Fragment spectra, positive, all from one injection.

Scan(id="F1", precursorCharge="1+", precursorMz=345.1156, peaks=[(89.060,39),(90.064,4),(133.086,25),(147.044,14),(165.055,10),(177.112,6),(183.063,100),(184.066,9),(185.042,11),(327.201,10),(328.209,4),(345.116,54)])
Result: Likely formula C13H22O9 ([M+Na]+, ion C13H22NaO9+). RT = 1.8 min.
Peaks:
- 345.116: C13H22NaO9+ (precursor)
- 185.042: C6H10NaO5+
- 183.063: C7H12NaO4+
- 177.112: C8H17O4+
- 165.055: C9H9O3+
- 147.044: C9H7O2+
- 133.086: C6H13O3+
- 89.060: C4H9O2+

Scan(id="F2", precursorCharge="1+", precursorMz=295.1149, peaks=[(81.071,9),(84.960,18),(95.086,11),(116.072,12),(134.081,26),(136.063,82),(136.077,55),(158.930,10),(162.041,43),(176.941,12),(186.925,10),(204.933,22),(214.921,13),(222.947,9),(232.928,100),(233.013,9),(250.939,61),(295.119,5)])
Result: Composition C11H15N6O4+; not identified further. This scan alone may not settle the call. Much of the strong signal is not assigned to this ion. RT = 1.7 min

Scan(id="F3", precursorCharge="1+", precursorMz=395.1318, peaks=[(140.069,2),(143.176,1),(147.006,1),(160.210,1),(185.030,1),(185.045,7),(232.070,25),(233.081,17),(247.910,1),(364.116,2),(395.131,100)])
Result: Likely Syringin, COc1cc(C=CCO)cc(OC)c1OC1OC(CO)C(O)C(O)C1O or a close isomer (C17H24O9, [M+Na]+). Likely class: Organooxygen compounds. RT = 1.7 min.
Peaks:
- 395.131: C17H24NaO9+ (precursor)
- 233.081: C13H13O4+
- 232.070: C11H13NaO4+•
- 185.045: C8H9O5+
- 147.006: C6H4NaO3+
Chance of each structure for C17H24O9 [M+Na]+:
- Syringin, COc1cc(C=CCO)cc(OC)c1OC1OC(CO)C(O)C(O)C1O, p=90%
- not listed, p=10%

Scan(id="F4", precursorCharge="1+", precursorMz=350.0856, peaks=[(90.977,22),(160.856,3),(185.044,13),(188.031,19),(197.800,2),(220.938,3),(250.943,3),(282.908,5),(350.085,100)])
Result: Composition C14H17NNaO8+; not identified further. This scan alone may not settle the call. RT = 1.7 min

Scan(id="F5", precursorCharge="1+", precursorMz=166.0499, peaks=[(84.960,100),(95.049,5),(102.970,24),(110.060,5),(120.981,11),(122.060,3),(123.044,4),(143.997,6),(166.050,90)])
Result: Reads as calcium adduct ion (CaC2H12N3O3+). RT = 1.5 min

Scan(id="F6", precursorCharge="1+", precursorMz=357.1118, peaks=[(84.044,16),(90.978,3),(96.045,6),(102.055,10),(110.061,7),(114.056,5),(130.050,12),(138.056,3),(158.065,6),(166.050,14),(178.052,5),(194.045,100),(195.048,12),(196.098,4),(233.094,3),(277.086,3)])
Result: Fragments with one fitting formula: 130.050 C5H8NO3+, 110.061 C6H8NO+, 102.055 C4H8NO2+, 84.044 C4H6NO+. Commonly read as 84.044 (glutamate or glutamine fragment), though other structures fit. RT = 1.7 min

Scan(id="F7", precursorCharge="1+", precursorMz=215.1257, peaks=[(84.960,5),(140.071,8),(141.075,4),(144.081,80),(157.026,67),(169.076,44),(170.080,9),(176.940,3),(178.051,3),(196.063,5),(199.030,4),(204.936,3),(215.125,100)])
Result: Tentative composition C9H20NaO4+. This ion alone may not settle the call. Much of the strong signal is not assigned to this ion. RT = 1.7 min

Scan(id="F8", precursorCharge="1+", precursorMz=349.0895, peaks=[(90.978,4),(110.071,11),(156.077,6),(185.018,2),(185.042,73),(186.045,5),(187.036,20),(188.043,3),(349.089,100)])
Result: Likely Coumaroyl Hexoside, O=C(C=Cc1ccc(O)cc1)OC1OC(CO)C(O)C(O)C1O or a close isomer (C15H18O8, [M+Na]+). RT = 1.8 min.
Peaks:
- 349.089: C15H18NaO8+ (precursor)
- 187.036: C9H8NaO3+
- 185.042: C6H10NaO5+
Chance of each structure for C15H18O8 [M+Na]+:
- Coumaroyl Hexoside, O=C(C=Cc1ccc(O)cc1)OC1OC(CO)C(O)C(O)C1O, p=14%
- O=C(O)C=Cc1ccc(OC2OC(CO)C(O)C(O)C2O)cc1, p=4%
- O=C(C=Cc1ccccc1O)OC1OC(CO)C(O)C(O)C1O, p=3%
- not listed, p=79%

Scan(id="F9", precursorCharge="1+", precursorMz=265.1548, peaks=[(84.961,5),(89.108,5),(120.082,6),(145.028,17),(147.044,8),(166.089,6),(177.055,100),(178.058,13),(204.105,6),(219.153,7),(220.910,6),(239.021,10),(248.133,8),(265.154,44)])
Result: Likely formula C14H20N2O3 ([M+H]+, ion C14H21N2O3+). This scan alone may not settle the call. RT = 1.7 min.
Peaks:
- 265.154: C14H21N2O3+ (precursor)
- 177.055: C10H9O3+ loss of C4H12N2
- 147.044: C9H7O2+
- 145.028: C9H5O2+
- 89.108: C4H13N2+
Chance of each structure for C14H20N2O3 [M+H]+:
- Feruloylputrescine, COc1cc(C=CC(=O)NCCCCN)ccc1O, p=38%
- COc1ccc(C=CC(=O)NCCCCN)cc1O, p=8%
- not listed, p=54%

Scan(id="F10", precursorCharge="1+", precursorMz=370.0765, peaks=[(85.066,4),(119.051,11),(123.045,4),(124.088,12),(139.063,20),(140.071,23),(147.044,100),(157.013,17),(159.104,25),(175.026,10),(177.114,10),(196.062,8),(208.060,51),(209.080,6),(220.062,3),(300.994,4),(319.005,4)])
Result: Likely formula C15H15NO10 ([M+H]+, ion C15H16NO10+). This scan alone may not settle the call. RT = 1.7 min.
Peaks:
- 209.080: C11H13O4+
- 208.060: C10H10NO4+
- 175.026: C9H5NO3+•
- 159.104: C11H13N+•
- 157.013: C6H5O5+
- 147.044: C9H7O2+
- 140.071: C7H10NO2+
- 139.063: C7H9NO2+•

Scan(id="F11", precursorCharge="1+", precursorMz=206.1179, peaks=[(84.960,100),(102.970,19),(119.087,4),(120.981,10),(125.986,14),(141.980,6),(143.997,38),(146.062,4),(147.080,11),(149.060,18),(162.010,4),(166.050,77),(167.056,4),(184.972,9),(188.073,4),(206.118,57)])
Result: Reads as calcium adduct ion (CaC6H20N3O2+). RT = 1.6 min

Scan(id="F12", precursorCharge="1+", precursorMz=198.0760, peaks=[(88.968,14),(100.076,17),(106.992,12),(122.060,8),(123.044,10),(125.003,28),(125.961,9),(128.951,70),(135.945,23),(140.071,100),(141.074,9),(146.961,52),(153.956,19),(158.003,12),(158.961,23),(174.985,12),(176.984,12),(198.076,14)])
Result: Tentative composition C9H12NO4+. This scan alone may not settle the call. Much of the strong signal is not assigned to this ion. RT = 1.7 min

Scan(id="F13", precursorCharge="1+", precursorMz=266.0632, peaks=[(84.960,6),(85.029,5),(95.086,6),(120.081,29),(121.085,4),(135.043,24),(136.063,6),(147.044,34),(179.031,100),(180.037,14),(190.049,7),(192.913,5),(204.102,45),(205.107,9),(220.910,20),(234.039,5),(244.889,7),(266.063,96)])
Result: Fragments with one fitting formula: 85.029 C4H5O2+. RT = 1.5 min

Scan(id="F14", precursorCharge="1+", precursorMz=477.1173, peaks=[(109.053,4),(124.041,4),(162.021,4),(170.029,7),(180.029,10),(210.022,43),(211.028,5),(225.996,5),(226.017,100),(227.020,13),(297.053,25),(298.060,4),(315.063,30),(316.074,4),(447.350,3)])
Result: Likely formula C18H24N2O11S ([M+H]+, ion C18H25N2O11S+). RT = 1.6 min.
Peaks:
- 315.063: C12H15N2O6S+
- 297.053: C12H13N2O5S+
- 226.017: C9H8NO4S+
- 210.022: C9H8NO3S+
- 180.029: C8H6NO4+
- 170.029: C3H8NO7+

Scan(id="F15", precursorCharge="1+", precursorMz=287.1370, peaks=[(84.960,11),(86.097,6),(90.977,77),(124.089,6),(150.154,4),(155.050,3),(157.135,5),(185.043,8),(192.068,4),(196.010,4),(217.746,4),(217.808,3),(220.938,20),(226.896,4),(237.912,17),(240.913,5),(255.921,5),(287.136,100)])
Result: Tentative composition C14H20N2NaO3+. This scan alone may not settle the call. Much of the strong signal is not assigned to this ion. RT = 1.6 min

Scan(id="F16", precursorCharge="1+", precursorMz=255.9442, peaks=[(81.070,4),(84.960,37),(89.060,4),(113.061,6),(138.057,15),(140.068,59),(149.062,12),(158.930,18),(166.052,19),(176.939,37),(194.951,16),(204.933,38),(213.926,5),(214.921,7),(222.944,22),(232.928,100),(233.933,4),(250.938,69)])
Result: Reads as inorganic or metal-containing ion. RT = 1.6 min

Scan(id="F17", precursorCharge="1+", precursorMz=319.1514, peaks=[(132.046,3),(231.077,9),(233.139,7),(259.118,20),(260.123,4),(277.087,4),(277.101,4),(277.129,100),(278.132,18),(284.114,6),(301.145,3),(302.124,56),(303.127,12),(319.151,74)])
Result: Tentative composition C14H19N6O3+. RT = 1.6 min.
Peaks:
- 319.151: C14H19N6O3+ (precursor)
- 302.124: C14H16N5O3+ loss of NH3
- 284.114: C14H14N5O2+ loss of H2O + NH3
- 277.129: C13H17N4O3+ loss of CH2N2
- 259.118: C13H15N4O2+ loss of CH4N2O
- 233.139: C12H17N4O+ loss of C2H2N2O2
- 231.077: C12H11N2O3+ loss of C2H8N4

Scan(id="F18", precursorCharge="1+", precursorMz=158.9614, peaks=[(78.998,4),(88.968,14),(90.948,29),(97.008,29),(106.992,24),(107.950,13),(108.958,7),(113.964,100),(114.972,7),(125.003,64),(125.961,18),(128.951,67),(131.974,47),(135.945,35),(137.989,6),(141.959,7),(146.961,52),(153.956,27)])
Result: Reads as inorganic or metal-containing ion. RT = 1.5 min

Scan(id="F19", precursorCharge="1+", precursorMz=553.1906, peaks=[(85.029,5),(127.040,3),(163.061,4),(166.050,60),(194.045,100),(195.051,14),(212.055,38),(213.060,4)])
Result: Tentatively DIBOA dihexose, COc1ccc2c(c1)OC(OC1OC(CO)C(O)C(OC3OC(CO)C(O)C(O)C3O)C1O)C(=O)N2O or a related isomer (C21H29NO15, [M+NH4]+). Likely class: Benzoxazines. RT = 1.8 min.
Peaks:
- 212.055: C9H10NO5+
- 194.045: C9H8NO4+
- 166.050: C8H8NO3+
- 85.029: C4H5O2+
Chance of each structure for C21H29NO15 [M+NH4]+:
- DIBOA dihexose, COc1ccc2c(c1)OC(OC1OC(CO)C(O)C(OC3OC(CO)C(O)C(O)C3O)C1O)C(=O)N2O, p=26%
- COc1ccc2c(c1)OC(OC1OC(CO)C(O)C(O)C1O)C(=O)N2OC1OC(CO)C(O)C(O)C1O, p=13%
- COc1ccc2c(c1)OC(OC1OC(COC3OC(CO)C(O)C(O)C3O)C(O)C(O)C1O)C(=O)N2O (in silico), p=5%
- COc1ccc2c(c1)OC(OC1OC(CO)C(OC3OC(CO)C(O)C(O)C3O)C(O)C1O)C(=O)N2O (in silico), p=3%
- DIMBOA + O-Hex-Hex, COc1ccc2c(c1)OC(OC1OC(CO)C(O)C(O)C1OC1OC(CO)C(O)C(O)C1O)C(=O)N2O (in silico), p=3%
- not listed, p=50%

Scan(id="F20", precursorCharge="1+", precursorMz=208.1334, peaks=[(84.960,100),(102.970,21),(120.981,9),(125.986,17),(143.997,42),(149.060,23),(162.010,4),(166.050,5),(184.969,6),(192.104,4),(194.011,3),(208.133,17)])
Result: Tentative composition C12H18NO2+. Much of the strong signal is not assigned to this ion. RT = 1.7 min

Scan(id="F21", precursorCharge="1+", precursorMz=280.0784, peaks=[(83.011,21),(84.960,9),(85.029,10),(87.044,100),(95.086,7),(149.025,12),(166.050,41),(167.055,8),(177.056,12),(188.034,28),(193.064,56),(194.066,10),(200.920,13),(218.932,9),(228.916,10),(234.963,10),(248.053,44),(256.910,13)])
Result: Mass differences fit CH4O to 248.053. Fragments with one fitting formula: 87.044 C4H7O2+. RT = 1.5 min

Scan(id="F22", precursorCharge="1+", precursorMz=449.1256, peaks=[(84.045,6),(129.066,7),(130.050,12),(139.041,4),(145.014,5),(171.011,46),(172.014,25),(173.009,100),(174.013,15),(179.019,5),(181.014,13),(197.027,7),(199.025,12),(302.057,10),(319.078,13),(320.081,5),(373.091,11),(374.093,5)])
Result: Fragments with one fitting formula: 145.014 C5H5O5+, 130.050 C5H8NO3+, 129.066 C5H9N2O2+. RT = 1.5 min

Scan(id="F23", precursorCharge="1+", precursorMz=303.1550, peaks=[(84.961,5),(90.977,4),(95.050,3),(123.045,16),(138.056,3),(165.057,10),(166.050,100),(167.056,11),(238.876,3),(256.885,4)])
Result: Likely formula C13H19NO6 ([M+NH4]+, ion C13H23N2O6+). This scan alone may not settle the call. RT = 1.7 min.
Peaks:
- 166.050: C8H8NO3+
- 165.057: C12H7N+•

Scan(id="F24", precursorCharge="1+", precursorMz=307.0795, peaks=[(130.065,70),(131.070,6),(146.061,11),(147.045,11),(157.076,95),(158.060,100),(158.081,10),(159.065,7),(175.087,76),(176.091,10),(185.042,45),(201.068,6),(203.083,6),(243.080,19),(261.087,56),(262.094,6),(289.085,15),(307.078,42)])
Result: Composition C13H16NaO7+; not identified further. This scan alone may not settle the call. Much of the strong signal is not assigned to this ion. RT = 1.8 min

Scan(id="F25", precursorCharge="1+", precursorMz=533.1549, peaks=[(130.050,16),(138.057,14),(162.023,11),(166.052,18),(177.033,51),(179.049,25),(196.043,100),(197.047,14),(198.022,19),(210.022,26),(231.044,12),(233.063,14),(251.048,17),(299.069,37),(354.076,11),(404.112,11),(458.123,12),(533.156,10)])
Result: Likely formula C20H28N4O11S ([M+H]+, ion C20H29N4O11S+). Likely class: Carboxylic acids and derivatives. RT = 1.6 min.
Peaks:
- 533.156: C20H29N4O11S+ (precursor)
- 458.123: C18H24N3O9S+ loss of C2H5NO2
- 404.112: C15H22N3O8S+
- 354.076: C14H16N3O6S+
- 299.069: C12H15N2O5S+
- 233.063: C13H13O2S+
- 210.022: C9H8NO3S+
- 198.022: C8H8NO3S+
- 196.043: C9H10NO2S+
- 162.023: C5H8NO3S+
- 130.050: C5H8NO3+

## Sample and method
Species: Zea mays with Bacillus subtilis
Acquired on: Q-Exactive
Preparation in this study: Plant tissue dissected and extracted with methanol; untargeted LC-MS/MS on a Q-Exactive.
Extract: methanol
Material: corn plant tissue
Treatment: Bacillus subtilis inoculation
Title: Corn-Bacillus Interaction V
Keywords: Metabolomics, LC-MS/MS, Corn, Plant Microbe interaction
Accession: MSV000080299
